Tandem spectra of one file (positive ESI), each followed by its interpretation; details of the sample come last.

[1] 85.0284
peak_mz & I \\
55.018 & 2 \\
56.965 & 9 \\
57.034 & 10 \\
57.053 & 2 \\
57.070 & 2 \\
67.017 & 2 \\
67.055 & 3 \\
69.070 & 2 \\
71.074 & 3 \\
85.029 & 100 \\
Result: Composition C4H5O2+; not identified further. A better scan would help confirm this. RT 1.9 min.

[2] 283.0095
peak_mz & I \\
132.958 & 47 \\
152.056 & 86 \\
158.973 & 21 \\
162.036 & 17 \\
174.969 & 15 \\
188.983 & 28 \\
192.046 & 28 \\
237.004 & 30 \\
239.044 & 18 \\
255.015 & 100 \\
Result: Reads as inorganic or metal-containing ion. A better scan would help confirm this. Confidence 0.70. RT 1.9 min.

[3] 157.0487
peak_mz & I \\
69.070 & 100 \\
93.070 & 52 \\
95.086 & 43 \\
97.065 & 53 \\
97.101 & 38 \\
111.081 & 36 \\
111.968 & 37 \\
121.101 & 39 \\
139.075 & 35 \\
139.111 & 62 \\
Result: Ion formula probably C7H9O4+. RT 1.9 min.

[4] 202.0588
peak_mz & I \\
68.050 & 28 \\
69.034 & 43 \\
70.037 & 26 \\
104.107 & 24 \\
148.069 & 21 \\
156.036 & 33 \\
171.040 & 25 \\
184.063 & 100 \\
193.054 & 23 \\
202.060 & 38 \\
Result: Low-mass fragments fit 69.034 C4H5O+, 68.050 C4H6N+. No formula scored well. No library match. RT 1.9 min.

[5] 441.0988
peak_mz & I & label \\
69.034 & 8 & C4H5O+ \\
85.029 & 88 & C4H5O2+ \\
97.028 & 12 & C5H5O2+ \\
98.984 & 100 & H4O4P+ \\
104.107 & 28 &  \\
127.039 & 27 & C6H7O3+ \\
145.049 & 13 & C6H9O4+ \\
202.101 & 6 &  \\
233.981 & 6 &  \\
342.380 & 6 &  \\
Result: Ion C12H26O15P+, likely [M+H]+ of C12H25O15P; structure open. Confidence 0.90. RT 1.9 min.

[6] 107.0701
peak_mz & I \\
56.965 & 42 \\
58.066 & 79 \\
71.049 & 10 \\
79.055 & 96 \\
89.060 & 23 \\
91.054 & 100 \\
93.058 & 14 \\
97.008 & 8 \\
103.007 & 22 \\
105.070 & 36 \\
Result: Ion C4H11O3+, likely [M+H]+ of C4H10O3; structure open. Much of the strong signal is not assigned to this ion. RT 1.9 min.

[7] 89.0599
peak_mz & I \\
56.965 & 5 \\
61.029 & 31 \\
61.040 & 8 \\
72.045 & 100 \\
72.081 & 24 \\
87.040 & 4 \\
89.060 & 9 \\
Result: Composition C4H9O2+; not identified further. A better scan would help confirm this. Much of the strong signal is not assigned to this ion. RT 1.9 min.

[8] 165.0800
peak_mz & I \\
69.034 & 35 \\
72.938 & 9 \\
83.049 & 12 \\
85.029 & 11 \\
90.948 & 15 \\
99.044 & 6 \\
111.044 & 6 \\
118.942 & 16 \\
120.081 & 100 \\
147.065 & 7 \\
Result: Low-mass fragments fit 120.081 C8H10N+, 111.044 C6H7O2+, 99.044 C5H7O2+. No formula scored well. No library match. RT 1.9 min.

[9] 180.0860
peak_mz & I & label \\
57.071 & 25 & C4H9+ \\
69.034 & 29 & C4H5O+ \\
78.997 & 29 &  \\
85.029 & 63 & C4H5O2+ \\
89.060 & 100 & C4H9O2+ \\
105.034 & 26 &  \\
106.992 & 63 &  \\
107.070 & 49 & C4H11O3+ \\
127.039 & 39 & C6H7O3+ \\
163.132 & 32 &  \\
Result: Ion C6H14NO5+, likely [M+NH4]+ of C6H10O5; structure open. Confidence 0.82. RT 1.9 min.
Structure candidates for C6H10O5 [M+NH4]+, most likely first: 1,6-anhydro-b-glucose, OC1C2COC(O2)C(O)C1O: 40%; 3,6-anhydro-galactose, OC1OC2COC(C1O)C2O: 9%; conduritol b epoxide, OC1C(O)C(O)C2OC2C1O: 4%; 1,5-Anhydro-fructose, O=C1COC(CO)C(O)C1O: 3%; none of these: 44%

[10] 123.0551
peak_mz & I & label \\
61.029 & 5 &  \\
69.034 & 38 & C4H5O+ \\
79.055 & 10 &  \\
80.050 & 12 & C5H6N+ \\
81.070 & 13 &  \\
87.044 & 19 &  \\
95.049 & 4 &  \\
95.086 & 5 &  \\
96.044 & 5 & C5H6NO+ \\
123.055 & 100 & precursor \\
Result: Likely Nicotinamide, NC(=O)c1cccnc1 (C6H6N2O, [M+H]+). Confidence 0.71. RT 2.0 min.
Structure candidates for C6H6N2O [M+H]+, most likely first: Nicotinamide, NC(=O)c1cccnc1: 71%; Isonicotinamide, NC(=O)c1ccncc1: 17%; none of these: 12%

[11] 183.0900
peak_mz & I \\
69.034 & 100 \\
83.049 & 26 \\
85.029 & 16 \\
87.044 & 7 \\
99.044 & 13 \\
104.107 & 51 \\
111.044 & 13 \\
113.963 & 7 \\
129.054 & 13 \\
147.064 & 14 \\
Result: Low-mass fragments fit 104.107 C5H14NO+. No formula scored well. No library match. RT 2.0 min.

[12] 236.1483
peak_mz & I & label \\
98.975 & 4 &  \\
101.060 & 2 & C5H9O2+ \\
118.086 & 27 & C5H12NO2+ \\
120.081 & 7 & C8H10N+ \\
146.060 & 16 &  \\
158.044 & 3 &  \\
159.065 & 13 & C7H11O4+ \\
191.022 & 4 &  \\
209.033 & 7 &  \\
236.148 & 100 & precursor \\
Result: Ion C10H22NO5+, likely [M]+ of C10H22NO5; structure open. Confidence 0.89. RT 2.0 min.
Structure candidates for C10H22NO5 [M]+, most likely first: C[N+](C)(C)CC(=O)OCC(CO)(CO)CO (in silico): 20%; none of these: 80%

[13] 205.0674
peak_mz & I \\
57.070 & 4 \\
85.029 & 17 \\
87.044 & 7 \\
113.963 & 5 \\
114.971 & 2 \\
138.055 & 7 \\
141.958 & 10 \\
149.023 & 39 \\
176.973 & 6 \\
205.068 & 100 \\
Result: Ion formula probably C6H14NaO6+. RT 2.0 min.

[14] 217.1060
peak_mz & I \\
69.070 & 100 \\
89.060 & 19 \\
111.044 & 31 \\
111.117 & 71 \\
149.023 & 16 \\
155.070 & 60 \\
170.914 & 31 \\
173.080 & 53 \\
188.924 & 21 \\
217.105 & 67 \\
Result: Candidate ion formulas, none certain: C10H17O5+ (score 0.88, explains 66%). Top candidate: [M+H]+ of C10H16O5. Assuming C10H17O5+: main product ions: 173.080 C8H13O4+, 155.070 C8H11O3+, 111.117 C8H15+, 111.044 C6H7O2+, 89.060 C4H9O2+, 69.070 C5H9+. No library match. RT 2.0 min.

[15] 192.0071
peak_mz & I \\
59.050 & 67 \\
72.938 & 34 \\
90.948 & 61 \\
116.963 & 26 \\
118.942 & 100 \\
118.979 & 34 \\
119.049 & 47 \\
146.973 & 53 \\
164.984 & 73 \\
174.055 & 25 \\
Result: Reads as iron adduct ion (FeC5H12O4+). Confidence 0.92. RT 2.0 min.

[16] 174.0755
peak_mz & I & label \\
60.056 & 22 &  \\
67.055 & 25 & C5H7+ \\
69.034 & 14 & C4H5O+ \\
70.066 & 26 & C4H8N+ \\
97.029 & 26 & C5H5O2+ \\
97.065 & 21 & C6H9O+ \\
114.055 & 85 & C5H8NO2+ \\
128.070 & 100 & C6H10NO2+ \\
139.111 & 34 &  \\
174.076 & 33 & precursor \\
Result: Ion C7H12NO4+, likely [M+H]+ of C7H11NO4; structure open. Confidence 0.84. RT 2.0 min.

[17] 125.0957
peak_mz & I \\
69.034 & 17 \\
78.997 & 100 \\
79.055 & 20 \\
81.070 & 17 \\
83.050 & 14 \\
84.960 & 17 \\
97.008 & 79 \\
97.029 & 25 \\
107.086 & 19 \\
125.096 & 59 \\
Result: Composition C8H13O+; not identified further. A better scan would help confirm this. Much of the strong signal is not assigned to this ion. RT 2.1 min.

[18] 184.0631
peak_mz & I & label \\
69.034 & 37 & C4H5O+ \\
70.037 & 5 &  \\
83.049 & 10 & C5H7O+ \\
85.029 & 6 & C4H5O2+ \\
87.044 & 4 & C4H7O2+ \\
99.044 & 5 & C5H7O2+ \\
104.107 & 92 & C5H14NO+ \\
111.044 & 4 &  \\
147.065 & 4 &  \\
184.063 & 100 & precursor \\
Result: Tentatively choline sulfate, C[N+](C)(C)CCOS(=O)(=O)[O-] (C5H13NO4S, [M+H]+). Confidence 0.65. RT 2.1 min.
Structure candidates for C5H13NO4S [M+H]+, most likely first: choline sulfate, C[N+](C)(C)CCOS(=O)(=O)[O-]: 65%; none of these: 35%

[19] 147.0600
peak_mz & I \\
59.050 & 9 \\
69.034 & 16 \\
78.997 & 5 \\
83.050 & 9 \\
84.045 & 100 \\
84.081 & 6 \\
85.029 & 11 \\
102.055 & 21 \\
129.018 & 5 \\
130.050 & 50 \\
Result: Low-mass fragments fit 84.081 C5H10N+, 84.045 C4H6NO+, 83.050 C5H7O+, 69.034 C4H5O+, 59.050 C3H7O+. No formula scored well. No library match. RT 2.1 min.

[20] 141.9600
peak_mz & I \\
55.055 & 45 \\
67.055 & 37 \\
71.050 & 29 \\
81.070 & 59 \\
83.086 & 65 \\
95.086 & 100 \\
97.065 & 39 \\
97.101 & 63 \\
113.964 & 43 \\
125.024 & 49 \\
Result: No formula scored well. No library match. RT 2.1 min.

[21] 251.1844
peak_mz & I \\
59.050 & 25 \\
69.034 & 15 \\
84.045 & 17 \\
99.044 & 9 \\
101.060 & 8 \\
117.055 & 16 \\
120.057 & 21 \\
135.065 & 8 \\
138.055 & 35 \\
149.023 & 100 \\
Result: Low-mass fragments fit 84.045 C4H6NO+, 59.050 C3H7O+. No formula scored well. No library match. RT 2.1 min.

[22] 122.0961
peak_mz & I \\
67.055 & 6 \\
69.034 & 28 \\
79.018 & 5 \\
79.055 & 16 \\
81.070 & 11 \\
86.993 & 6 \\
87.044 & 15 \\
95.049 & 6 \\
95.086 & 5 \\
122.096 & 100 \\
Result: Ion formula probably C8H12N+. RT 2.1 min.

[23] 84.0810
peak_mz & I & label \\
54.078 & 2 &  \\
56.050 & 12 & C3H6N+ \\
56.966 & 9 &  \\
67.055 & 5 & C5H7+ \\
69.934 & 2 &  \\
73.953 & 2 &  \\
84.081 & 100 & precursor \\
Result: Ion C5H10N+, likely [M+H]+ of C5H9N; structure open. Confidence 0.83. RT 2.1 min.
Structure candidates for C5H9N [M+H]+, most likely first: Pentanenitrile, CCCCC#N: 13%; 1,2,3,6-Tetrahydropyridine, C1=CCNCC1: 9%; N-ethylcyclopropen-1-amine, CCNC1=CC1: 7%; 2-Methylbutyronitrile, CCC(C)C#N: 6%; 2-ethylidenecyclopropan-1-amine, CC=C1CC1N: 5%; none of these: 60%

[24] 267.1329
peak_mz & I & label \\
98.976 & 4 &  \\
98.984 & 19 &  \\
136.061 & 33 & C4H10NO4+ \\
149.023 & 5 & C8H5O3+ \\
152.057 & 5 &  \\
195.100 & 5 &  \\
221.034 & 6 &  \\
221.128 & 19 & C12H17N2O2+ \\
239.043 & 16 &  \\
267.133 & 100 & precursor \\
Result: Ion formula probably C13H19N2O4+. Confidence 0.55. RT 2.1 min.

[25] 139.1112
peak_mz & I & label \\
68.998 & 19 &  \\
69.070 & 33 & C5H9+ \\
81.070 & 25 & C6H9+ \\
83.050 & 77 & C5H7O+ \\
84.960 & 100 &  \\
93.070 & 52 & C7H9+ \\
95.086 & 20 & C7H11+ \\
98.984 & 29 &  \\
121.101 & 33 & C9H13+ \\
139.111 & 59 & precursor \\
Result: Composition C9H15O+; not identified further. Confidence 1.00. RT 2.1 min.
Structure candidates for C9H14O [M+H]+, most likely first: Trans,cis-2,6-Nonadienal, CCC=CCCC=CC=O: 14%; 7-methyloct-6-en-1-yn-3-ol, C#CC(O)CCC=C(C)C: 5%; CC(C)C1C=CC(=O)CC1: 5%; none of these: 76%

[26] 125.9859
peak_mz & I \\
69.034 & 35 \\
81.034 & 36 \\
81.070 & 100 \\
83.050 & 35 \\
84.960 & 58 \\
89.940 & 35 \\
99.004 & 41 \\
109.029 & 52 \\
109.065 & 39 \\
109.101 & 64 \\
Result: No formula scored well. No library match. RT 2.1 min.

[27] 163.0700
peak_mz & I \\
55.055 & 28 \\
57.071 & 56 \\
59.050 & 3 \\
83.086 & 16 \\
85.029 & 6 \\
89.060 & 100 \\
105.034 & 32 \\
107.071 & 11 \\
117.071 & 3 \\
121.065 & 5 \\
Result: Low-mass fragments fit 107.071 C4H11O3+, 89.060 C4H9O2+, 85.029 C4H5O2+. No formula scored well. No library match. RT 2.2 min.

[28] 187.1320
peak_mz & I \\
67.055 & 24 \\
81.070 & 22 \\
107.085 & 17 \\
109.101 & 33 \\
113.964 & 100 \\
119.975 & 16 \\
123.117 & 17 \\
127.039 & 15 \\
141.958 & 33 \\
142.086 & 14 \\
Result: Ion C10H19O3+, likely [M+H]+ of C10H18O3; structure open. Much of the strong signal is not assigned to this ion. RT 2.2 min.

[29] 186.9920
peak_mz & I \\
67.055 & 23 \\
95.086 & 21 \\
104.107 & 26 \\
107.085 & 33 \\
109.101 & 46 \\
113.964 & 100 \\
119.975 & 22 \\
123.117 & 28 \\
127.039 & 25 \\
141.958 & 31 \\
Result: Reads as inorganic or metal-containing ion. Confidence 0.80. RT 2.2 min.

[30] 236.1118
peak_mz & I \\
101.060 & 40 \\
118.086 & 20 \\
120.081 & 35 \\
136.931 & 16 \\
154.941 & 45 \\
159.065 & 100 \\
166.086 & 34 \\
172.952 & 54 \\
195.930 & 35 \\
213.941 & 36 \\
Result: Ion formula probably C9H18NO6+. RT 2.2 min.

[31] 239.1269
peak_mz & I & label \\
59.050 & 40 & C3H7O+ \\
89.060 & 19 & C4H9O2+ \\
103.075 & 14 & C5H11O2+ \\
105.033 & 100 & C7H5O+ \\
163.075 & 81 & C10H11O2+ \\
170.913 & 28 &  \\
171.921 & 10 &  \\
188.924 & 22 &  \\
193.929 & 85 &  \\
211.939 & 35 &  \\
Result: Ion C13H19O4+, likely [M+H]+ of C13H18O4; structure open. A better scan would help confirm this. Confidence 0.78. RT 2.2 min.
Structure candidates for C13H18O4 [M+H]+, most likely first: 1-(2-hydroxypropoxy)propan-2-yl benzoate, CC(O)COCC(C)OC(=O)c1ccccc1: 9%; 2-(2-hydroxypropoxy)propyl benzoate, CC(O)COC(C)COC(=O)c1ccccc1: 3%; none of these: 88%

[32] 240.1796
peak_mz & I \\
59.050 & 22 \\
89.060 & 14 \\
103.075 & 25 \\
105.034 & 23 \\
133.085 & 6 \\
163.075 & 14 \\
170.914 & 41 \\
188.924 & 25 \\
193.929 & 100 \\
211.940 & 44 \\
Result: Composition C10H26NO5+; not identified further. Much of the strong signal is not assigned to this ion. RT 2.2 min.

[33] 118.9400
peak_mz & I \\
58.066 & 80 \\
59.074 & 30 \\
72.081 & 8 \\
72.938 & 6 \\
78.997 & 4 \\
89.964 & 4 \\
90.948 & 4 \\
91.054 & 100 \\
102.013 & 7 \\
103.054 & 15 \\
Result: No formula scored well. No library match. RT 2.2 min.

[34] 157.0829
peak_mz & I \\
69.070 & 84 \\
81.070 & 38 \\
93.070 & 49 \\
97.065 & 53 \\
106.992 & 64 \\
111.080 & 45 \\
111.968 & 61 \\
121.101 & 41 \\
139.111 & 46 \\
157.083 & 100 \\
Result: Ion formula probably C6H14NaO3+. A better scan would help confirm this. RT 2.2 min.

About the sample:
Organisms in the study include: Bacteria, Fungi
MS platform: Q Exactive Plus
Material: building material coupon swab
Setting: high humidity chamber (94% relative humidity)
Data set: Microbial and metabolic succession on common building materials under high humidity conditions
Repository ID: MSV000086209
